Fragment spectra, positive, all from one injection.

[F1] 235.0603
189.0910	2
191.0702	3
193.0496	100	C10H9O4+ loss of C2H2O
194.0529	4
217.0857	7
235.0595	35	C12H11O5+ (precursor)
Interpretation: Ion formula probably C12H11O5+. Retention 188 s.

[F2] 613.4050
81.0699	5	C6H9+
84.0808	13	C5H10N+
116.1070	100	C6H14NO+
117.1104	3
123.1169	15	C9H15+
142.1228	5	C8H16NO+
166.1591	3
198.1853	3
202.1075	2
216.1231	13	C10H18NO4+
298.2012	11	C16H28NO4+
399.2852	4
613.4051	51	C32H57N2O9+ (precursor)
Interpretation: Ion C32H57N2O9+, likely [M+H]+ of C32H56N2O9; structure open. Retention 189 s.

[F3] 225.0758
57.0338	6	C3H5O+ loss of C8H8O4
123.0441	9	C7H7O2+ loss of C4H6O3
125.0598	4	C7H9O2+ loss of C4H4O3
135.0441	10	C8H7O2+ loss of C3H6O3
137.0598	6	C8H9O2+ loss of C3H4O3
141.0547	12	C7H9O3+ loss of C4H4O2
149.0598	57	C9H9O2+ loss of C2H4O3
150.0913	10
151.0390	4	C8H7O3+ loss of C3H6O2
152.1070	6
157.0497	9	C7H9O4+ loss of C4H4O
161.0961	7
163.0727	63
165.0547	10	C9H9O3+ loss of C2H4O2
165.0894	8
167.0339	7	C8H7O4+ loss of C3H6O
179.1066	23
181.0859	54	C10H13O3+ loss of CO2
183.0654	11	C9H11O4+ loss of C2H2O
183.1014	11
184.0966	28
189.0912	6
193.0495	7	C10H9O4+ loss of CH4O
195.1006	7
198.1125	5
207.0653	47	C11H11O4+ loss of H2O
207.1002	10
225.0758	100	C11H13O5+ (precursor)
Interpretation: Composition C11H13O5+; not identified further. Retention 189 s.

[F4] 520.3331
62.9821	16
70.0656	3
87.0442	11	C4H7O2+
89.0597	100	C4H9O2+
121.0755	2
133.0860	66	C6H13O3+
177.1122	22	C8H17O4+
183.1020	5	C10H15O3+
195.0389	5
196.0427	3
209.0812	13	C11H13O4+
210.0844	9
249.0729	4
255.0311	12
271.0549	53
272.0588	50
273.0407	3
273.0651	3
295.1581	3
298.0352	2
311.0486	9
311.1608	3
312.0509	7
312.1642	9
315.1602	2
416.1177	9
490.2307	3
503.3058	15	C22H47O12+ loss of NH3
Interpretation: [M+NH4]+ of C22H46O12, probably undecaethylene glycol, OCCOCCOCCOCCOCCOCCOCCOCCOCCOCCOCCO. Likely class: Organooxygen compounds. Retention 189 s.
Possible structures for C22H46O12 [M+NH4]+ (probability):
- undecaethylene glycol, OCCOCCOCCOCCOCCOCCOCCOCCOCCOCCOCCO 0.73
- none of these 0.27

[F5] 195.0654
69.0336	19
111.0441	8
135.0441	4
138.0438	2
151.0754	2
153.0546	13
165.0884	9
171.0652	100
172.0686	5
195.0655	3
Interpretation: Ion formula probably C10H11O4+. Retention 189 s.

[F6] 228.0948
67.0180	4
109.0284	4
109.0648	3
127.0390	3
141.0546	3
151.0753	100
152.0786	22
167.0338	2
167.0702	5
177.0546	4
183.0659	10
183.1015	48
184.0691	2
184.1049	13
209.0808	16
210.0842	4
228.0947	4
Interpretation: Ion C11H15O5+, likely [M+H]+ of C11H14O5; structure open. What was isolated is the M+1 isotope of that ion. Retention 189 s.

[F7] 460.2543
57.0702	2
81.0699	4	C6H9+
84.0808	6	C5H10N+
85.0648	5	C5H9O+
99.0441	9	C5H7O2+
102.0913	4	C5H12NO+
123.1168	6	C9H15+
136.0619	2
144.0655	4	C6H10NO3+
145.0496	5	C6H9O4+
158.0808	3
159.0653	81	C7H11O4+
160.0685	4
162.0772	3
183.1019	2
184.1701	4	C11H22NO+
209.0811	9	C11H13O4+
216.1236	4	C10H18NO4+
246.1335	5	C11H20NO5+
252.0728	8
253.0753	2
320.1342	20	C13H22NO8+ loss of C9H16O
321.1374	2
360.1653	76	C16H26NO8+ loss of C6H12O
361.1685	9
363.0477	3
417.1598	2
460.2542	100	C22H38NO9+ (precursor)
Interpretation: Ion C22H38NO9+, likely [M+H]+ of C22H37NO9; structure open. Retention 190 s.
Possible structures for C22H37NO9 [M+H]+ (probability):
- COC(=O)CCC(=O)OCCOC(=O)CCC(=O)OCCN1C(C)(C)CC(O)CC1(C)C (in silico) 0.18
- none of these 0.82

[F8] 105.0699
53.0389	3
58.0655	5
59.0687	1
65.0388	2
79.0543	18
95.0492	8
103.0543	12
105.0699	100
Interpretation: Composition C8H9+; not identified further. Retention 191 s.

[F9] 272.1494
62.9820	3
151.0754	52	C9H11O2+ loss of C4H11NO3
152.0788	2
165.0884	18
183.1017	100	C10H15O3+ loss of C3H7NO2
184.1049	6
195.0990	5
209.0810	16	C11H13O4+ loss of C2H9NO
Interpretation: Ion C13H22NO5+, likely [M+NH4]+ of C13H18O5; structure open. Retention 192 s.

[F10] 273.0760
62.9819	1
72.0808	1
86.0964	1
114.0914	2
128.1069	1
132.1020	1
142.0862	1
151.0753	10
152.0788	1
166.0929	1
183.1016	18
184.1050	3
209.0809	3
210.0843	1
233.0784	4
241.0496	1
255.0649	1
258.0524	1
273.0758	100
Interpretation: Composition C15H13O5+; not identified further. This scan alone may not settle the call. Retention 194 s.

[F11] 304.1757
69.0336	4
81.0699	11	C6H9+
84.0808	6
85.0648	3
95.0857	3
99.0443	3
102.0914	9
113.0598	100	C6H9O2+ loss of C8H17NO4
114.0632	4
116.1071	4
123.1169	14	C9H15+ loss of C5H11NO6
143.0942	7
145.0496	8	C6H9O4+ loss of C8H17NO2
151.0747	4
152.0684	15
163.0728	5
165.0885	21
181.0833	5
183.1020	5	C10H15O3+ loss of C4H11NO3
195.0991	18
202.1075	11	C9H16NO4+ loss of C5H10O2
209.0815	3
216.1232	3
225.1095	3
246.1334	3
286.1068	3
287.0934	3
287.1657	4
Interpretation: [M+NH4]+ of C14H22O6; best candidate, uncertain: C=C(C)C(=O)OCCOCCOCCOC(=O)C(=C)C. Retention 195 s.
Possible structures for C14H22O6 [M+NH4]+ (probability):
- C=C(C)C(=O)OCCOCCOCCOC(=O)C(=C)C 0.55
- C=C(C)C(=O)OCCOC(C)OCCOC(=O)C(=C)C 0.03
- none of these 0.42

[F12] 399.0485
116.1072	1
123.0440	1
123.1168	1
165.0913	1
183.1017	2	C10H15O3+
209.0806	1
263.0586	1
299.1011	2	C14H16N2NaO4+ loss of CH2Cl2O
303.0301	3	C12H13Cl2N2O3+ loss of C3H5NaO2
339.0274	36	C13H14Cl2N2NaO3+ loss of C2H4O2
340.0306	4
399.0486	100	C15H18Cl2N2NaO5+ (precursor)
Interpretation: Ion C15H18Cl2N2NaO5+, likely [M+Na]+ of C15H18Cl2N2O5; structure open. Another ion of the same compound would help confirm this. Retention 197 s.

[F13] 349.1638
81.0700	5	C6H9+
123.0441	22	C7H7O2+
123.1169	6	C9H15+
151.0743	5
163.0727	15
165.0911	22	C10H13O2+ loss of C9H12O4
183.1017	38	C10H15O3+ loss of C9H10O3
193.0496	6	C10H9O4+ loss of C9H16O2
193.0858	9	C11H13O3+ loss of C8H12O3
202.1080	6
209.0805	6	C11H13O4+ loss of C8H12O2
211.0965	9	C11H15O4+ loss of C8H10O2
225.1097	7
227.1069	7	C15H15O2+ loss of C4H10O4
239.0590	5
245.0808	6	C14H13O4+ loss of C5H12O2
245.1173	6	C15H17O3+ loss of C4H8O3
257.0687	8
271.1330	9	C17H19O3+ loss of C2H6O3
285.0651	7
287.1275	26	C17H19O4+ loss of C2H6O2
289.1435	8	C17H21O4+ loss of C2H4O2
291.1227	8	C16H19O5+ loss of C3H6O
309.0293	5
331.1179	13
331.1539	81	C19H23O5+ loss of H2O
332.1573	10
349.1645	100	C19H25O6+ (precursor)
Interpretation: Ion C19H25O6+, likely [M+H]+ of C19H24O6; structure open. This scan alone may not settle the call. Retention 197 s.

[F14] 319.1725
123.0441	2
151.0391	2
151.0727	12
163.0727	100	C6H7N6+ loss of C5H16O5
164.0774	3
165.0887	10	C6H9N6+ loss of C5H14O5
177.0885	3
181.0833	38
183.1017	6
195.0990	25
207.0989	3
209.0810	4
225.1095	62	C8H13N6O2+ loss of C3H10O3
226.1129	4
239.1251	5	C9H15N6O2+ loss of C2H8O3
257.1358	4	C9H17N6O3+ loss of C2H6O2
259.0604	4
272.0803	3
287.1461	3
Interpretation: Tentatively COCN(CO)c1nc(NCO)nc(N(COC)COC)n1 or a related isomer (C11H22N6O5, [M+H]+). Retention 198 s.
Possible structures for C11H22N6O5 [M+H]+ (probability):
- COCN(CO)c1nc(NCO)nc(N(COC)COC)n1 0.30
- COCNc1nc(N(CO)COC)nc(N(CO)COC)n1 0.24
- none of these 0.46

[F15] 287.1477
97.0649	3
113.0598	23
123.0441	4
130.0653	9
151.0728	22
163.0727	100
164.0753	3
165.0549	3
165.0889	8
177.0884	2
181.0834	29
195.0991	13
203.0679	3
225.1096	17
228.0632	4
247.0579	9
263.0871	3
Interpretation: Ion formula probably C14H23O6+. Another ion of the same compound would help confirm this. Some main peaks are unassigned, so the spectrum may be mixed. Retention 198 s.

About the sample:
Sample origin: Alternaria
MS platform: Q Exactive
Preparation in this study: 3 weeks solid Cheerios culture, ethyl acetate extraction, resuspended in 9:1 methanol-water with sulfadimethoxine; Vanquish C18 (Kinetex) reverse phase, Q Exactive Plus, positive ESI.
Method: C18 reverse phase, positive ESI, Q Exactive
Time: 3 weeks
Extract: ethyl acetate
Material: fungal culture extract
Title: Chemical and Genetic Fungal Diversity
